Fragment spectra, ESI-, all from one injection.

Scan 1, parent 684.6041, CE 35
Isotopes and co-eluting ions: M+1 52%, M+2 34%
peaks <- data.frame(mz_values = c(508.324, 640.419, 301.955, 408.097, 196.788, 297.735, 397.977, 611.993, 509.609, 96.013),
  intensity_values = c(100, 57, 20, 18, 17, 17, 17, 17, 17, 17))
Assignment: Ion formula probably C42H83ClNO3-. Another ion of the same compound would help confirm this. Much of the strong signal is not assigned to this ion. It comes off at 630 s.

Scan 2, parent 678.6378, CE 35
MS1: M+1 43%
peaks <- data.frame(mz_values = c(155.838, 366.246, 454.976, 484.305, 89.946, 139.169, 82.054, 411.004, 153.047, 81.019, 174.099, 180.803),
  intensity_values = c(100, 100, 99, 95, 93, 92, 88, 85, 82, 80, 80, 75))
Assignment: Ion formula probably C43H84NO4-. A better scan would help confirm this. It comes off at 631 s.

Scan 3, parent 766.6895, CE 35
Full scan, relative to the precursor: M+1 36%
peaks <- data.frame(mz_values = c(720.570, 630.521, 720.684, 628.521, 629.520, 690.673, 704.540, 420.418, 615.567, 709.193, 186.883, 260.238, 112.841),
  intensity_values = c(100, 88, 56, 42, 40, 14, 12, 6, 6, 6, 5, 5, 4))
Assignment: Ion formula C47H92NO6-; adduct and structure open. Much of the strong signal is not assigned to this ion. It comes off at 636 s.

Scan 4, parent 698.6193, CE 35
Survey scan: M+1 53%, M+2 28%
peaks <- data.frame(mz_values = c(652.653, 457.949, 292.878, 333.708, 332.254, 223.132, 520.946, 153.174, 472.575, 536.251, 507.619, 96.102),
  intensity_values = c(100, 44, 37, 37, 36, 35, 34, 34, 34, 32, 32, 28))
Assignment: Likely inorganic or metal-containing ion. It comes off at 637 s.

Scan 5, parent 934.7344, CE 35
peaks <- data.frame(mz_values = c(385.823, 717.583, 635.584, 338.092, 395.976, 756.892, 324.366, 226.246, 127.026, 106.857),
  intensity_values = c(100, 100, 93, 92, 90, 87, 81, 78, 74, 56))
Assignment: Ion formula probably C56H101O10-. What was isolated is the M+1 isotope of that ion. It comes off at 639 s.

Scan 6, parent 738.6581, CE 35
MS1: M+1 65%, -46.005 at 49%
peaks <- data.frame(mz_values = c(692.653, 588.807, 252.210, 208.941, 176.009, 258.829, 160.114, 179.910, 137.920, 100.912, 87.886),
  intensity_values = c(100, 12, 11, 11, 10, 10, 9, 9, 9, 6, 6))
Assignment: Ion formula probably C45H88NO6-. It comes off at 640 s.
Assigned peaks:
- 160.114: C11H14N-
- 692.653: C44H86NO4- (loss of CH2O2)

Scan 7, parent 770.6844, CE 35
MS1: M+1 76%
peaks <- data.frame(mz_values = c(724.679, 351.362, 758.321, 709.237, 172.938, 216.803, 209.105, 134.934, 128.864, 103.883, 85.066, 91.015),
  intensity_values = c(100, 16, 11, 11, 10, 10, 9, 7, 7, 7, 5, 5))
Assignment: Ion formula C46H92NO7-; adduct and structure open. A better scan would help confirm this. It comes off at 642 s.
Assigned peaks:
- 85.066: C5H9O-
- 351.362: C24H47O-
- 724.679: C45H90NO5- (loss of CH2O2)

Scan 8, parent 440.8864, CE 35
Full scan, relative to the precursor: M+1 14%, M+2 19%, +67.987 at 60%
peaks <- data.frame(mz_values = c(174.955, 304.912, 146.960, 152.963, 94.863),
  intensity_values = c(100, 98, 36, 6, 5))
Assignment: Likely inorganic or metal-containing ion. A better scan would help confirm this. It comes off at 643 s.

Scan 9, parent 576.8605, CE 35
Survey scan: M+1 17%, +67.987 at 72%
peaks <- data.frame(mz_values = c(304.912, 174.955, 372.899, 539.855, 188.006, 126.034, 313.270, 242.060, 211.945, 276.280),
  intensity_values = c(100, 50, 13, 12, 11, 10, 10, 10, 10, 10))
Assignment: Likely inorganic or metal-containing ion. It comes off at 643 s.

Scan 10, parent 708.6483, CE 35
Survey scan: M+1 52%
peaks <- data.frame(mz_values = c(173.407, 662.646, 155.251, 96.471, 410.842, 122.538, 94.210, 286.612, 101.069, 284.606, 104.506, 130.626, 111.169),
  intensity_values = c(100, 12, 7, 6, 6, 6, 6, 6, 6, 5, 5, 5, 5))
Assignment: Ion formula probably C44H86NO5-. Much of the strong signal is not assigned to this ion. It comes off at 648 s.

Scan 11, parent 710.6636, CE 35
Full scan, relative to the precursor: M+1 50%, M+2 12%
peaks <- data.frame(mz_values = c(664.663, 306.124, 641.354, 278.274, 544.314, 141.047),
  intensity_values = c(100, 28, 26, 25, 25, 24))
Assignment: Tentatively the lipid Cer 43:0;O2 (C43H87NO3, [M+HCOO]-). It comes off at 654 s.

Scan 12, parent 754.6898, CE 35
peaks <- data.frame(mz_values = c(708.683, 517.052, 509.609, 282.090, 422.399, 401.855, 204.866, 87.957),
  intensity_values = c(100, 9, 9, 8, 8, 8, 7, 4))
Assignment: Ion formula probably C46H92NO6-. Class: Sphingolipids. The spectrum may be mixed. It comes off at 656 s.
Assigned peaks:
- 422.399: C27H52NO2-
- 708.683: C45H90NO4- (loss of CH2O2)

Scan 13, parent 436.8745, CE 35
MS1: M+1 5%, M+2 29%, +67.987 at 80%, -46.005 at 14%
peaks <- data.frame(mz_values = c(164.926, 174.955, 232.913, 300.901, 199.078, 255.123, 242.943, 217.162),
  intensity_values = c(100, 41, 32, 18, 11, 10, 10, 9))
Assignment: Likely inorganic or metal-containing ion. It comes off at 659 s.

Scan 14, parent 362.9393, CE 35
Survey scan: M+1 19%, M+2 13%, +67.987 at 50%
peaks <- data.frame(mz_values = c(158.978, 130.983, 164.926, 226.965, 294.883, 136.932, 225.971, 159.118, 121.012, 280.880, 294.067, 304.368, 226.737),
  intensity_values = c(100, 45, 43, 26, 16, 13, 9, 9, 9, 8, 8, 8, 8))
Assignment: Likely inorganic or metal-containing ion. It comes off at 661 s.

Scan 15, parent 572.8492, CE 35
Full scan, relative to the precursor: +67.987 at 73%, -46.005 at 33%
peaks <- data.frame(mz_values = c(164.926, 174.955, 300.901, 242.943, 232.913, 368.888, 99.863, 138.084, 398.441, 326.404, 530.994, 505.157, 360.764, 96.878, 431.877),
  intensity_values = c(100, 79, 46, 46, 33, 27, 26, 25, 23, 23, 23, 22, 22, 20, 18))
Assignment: Likely inorganic or metal-containing ion. It comes off at 663 s.

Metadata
Source: Homo sapiens
MS platform: Obitrap ID-X Tribrid
Study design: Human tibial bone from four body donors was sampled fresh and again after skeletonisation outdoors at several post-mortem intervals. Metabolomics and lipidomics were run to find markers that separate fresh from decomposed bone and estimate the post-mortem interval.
Decomposition stage: Fresh
Clinical group: deceased body donor
Method: HILIC, negative ESI, metabolomics
Time: 2-10 days (fresh, pre-placement)
Material: tibial bone
Project: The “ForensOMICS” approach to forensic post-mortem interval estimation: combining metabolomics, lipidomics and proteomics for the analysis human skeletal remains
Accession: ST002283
